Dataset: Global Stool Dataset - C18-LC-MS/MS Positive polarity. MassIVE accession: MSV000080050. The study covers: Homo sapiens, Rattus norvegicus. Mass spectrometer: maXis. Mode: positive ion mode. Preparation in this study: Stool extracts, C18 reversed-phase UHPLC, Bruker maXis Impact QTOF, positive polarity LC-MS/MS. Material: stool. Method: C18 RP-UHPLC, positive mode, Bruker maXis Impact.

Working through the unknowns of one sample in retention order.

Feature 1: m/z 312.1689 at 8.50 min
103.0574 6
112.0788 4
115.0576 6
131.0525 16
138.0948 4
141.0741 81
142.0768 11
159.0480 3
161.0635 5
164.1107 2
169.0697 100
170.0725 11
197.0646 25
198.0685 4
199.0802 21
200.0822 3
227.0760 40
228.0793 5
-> Ion formula probably C18H22N3O2+. Much of the strong signal is not assigned to this ion.

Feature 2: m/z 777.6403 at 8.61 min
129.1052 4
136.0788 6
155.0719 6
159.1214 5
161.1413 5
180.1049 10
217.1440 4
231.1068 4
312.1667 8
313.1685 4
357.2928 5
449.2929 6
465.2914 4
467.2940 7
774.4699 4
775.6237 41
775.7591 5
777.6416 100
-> No annotation.

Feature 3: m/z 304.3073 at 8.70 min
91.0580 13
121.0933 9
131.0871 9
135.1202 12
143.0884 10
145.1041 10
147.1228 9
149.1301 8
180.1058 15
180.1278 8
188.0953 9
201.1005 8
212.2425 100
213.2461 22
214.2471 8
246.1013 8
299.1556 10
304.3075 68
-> By mass alone: 147.1228 C5H15N4O+.
